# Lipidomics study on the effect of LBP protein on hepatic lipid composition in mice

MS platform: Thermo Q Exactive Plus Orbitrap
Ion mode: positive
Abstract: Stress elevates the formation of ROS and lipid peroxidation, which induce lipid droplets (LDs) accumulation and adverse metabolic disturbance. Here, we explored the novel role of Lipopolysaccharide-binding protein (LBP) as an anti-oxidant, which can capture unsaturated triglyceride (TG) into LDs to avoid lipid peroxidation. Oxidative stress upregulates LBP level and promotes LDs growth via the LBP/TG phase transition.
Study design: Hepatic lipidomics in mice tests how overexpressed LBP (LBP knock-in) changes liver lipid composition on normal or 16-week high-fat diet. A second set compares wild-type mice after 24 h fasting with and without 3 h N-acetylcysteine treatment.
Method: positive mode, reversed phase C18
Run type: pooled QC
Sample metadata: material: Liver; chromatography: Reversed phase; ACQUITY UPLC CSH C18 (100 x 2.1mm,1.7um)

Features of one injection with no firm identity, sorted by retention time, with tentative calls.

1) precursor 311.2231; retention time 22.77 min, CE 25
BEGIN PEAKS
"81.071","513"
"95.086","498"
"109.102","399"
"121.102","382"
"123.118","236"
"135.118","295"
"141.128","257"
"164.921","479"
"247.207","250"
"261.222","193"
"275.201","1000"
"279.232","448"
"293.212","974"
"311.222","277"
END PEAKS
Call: Composition C18H31O4+; not identified further. The spectrum may be mixed.
Peaks: 311.222 = C18H31O4+ precursor; 247.207 = C17H27O+; 141.128 = C9H17O+; 135.118 = C10H15+; 123.118 = C9H15+; 121.102 = C9H13+; 109.102 = C8H13+; 95.086 = C7H11+; 81.071 = C6H9+

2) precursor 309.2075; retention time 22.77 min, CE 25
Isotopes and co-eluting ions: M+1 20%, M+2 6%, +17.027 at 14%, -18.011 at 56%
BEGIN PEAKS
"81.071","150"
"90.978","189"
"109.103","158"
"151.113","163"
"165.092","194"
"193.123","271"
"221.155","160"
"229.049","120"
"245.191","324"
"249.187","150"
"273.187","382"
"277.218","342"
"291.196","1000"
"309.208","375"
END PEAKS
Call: Composition C18H29O4+; not identified further.
Peaks: 309.208 = C18H29O4+ precursor; 273.187 = C18H25O2+; 249.187 = C16H25O2+; 245.191 = C17H25O+; 221.155 = C14H21O2+; 193.123 = C12H17O2+; 165.092 = C10H13O2+; 151.113 = C10H15O+; 109.103 = C8H13+; 81.071 = C6H9+

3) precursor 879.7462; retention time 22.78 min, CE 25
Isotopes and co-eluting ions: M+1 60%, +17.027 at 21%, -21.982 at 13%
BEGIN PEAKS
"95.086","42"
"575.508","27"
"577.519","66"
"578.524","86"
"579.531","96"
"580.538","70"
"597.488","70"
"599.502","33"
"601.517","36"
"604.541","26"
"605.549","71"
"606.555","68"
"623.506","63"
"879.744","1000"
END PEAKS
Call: Composition C55H100NaO6+; not identified further. This scan alone may not settle the call.

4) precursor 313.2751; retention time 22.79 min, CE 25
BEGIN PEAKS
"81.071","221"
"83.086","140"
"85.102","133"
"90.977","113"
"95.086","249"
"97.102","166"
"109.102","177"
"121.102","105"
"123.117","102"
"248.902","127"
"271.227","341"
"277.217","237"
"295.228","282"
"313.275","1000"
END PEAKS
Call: Composition C19H37O3+; not identified further. May be an in-source fragment. The spectrum may be mixed.
Peaks: 313.275 = C19H37O3+ precursor; 123.117 = C9H15+; 121.102 = C9H13+; 109.102 = C8H13+; 97.102 = C7H13+; 95.086 = C7H11+; 85.102 = C6H13+; 83.086 = C6H11+; 81.071 = C6H9+

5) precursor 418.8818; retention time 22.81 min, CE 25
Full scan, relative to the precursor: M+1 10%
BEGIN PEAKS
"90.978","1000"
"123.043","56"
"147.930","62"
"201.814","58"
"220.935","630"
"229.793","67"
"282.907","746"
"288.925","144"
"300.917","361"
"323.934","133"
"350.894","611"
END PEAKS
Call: Likely inorganic or metal-containing ion.

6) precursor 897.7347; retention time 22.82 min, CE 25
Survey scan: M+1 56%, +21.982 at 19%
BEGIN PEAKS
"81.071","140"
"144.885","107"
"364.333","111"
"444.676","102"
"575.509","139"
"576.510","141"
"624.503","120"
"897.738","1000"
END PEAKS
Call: Composition C55H102KO6+; not identified further. This ion alone may not settle the call.

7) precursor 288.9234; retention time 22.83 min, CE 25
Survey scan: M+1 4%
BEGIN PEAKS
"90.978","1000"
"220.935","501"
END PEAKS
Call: Likely inorganic or metal-containing ion.

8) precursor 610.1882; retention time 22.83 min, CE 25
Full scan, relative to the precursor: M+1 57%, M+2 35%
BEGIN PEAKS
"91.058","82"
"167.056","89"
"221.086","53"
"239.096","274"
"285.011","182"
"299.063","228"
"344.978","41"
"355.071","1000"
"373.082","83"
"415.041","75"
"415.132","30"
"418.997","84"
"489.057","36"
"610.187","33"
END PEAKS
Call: Likely siloxane background ion.
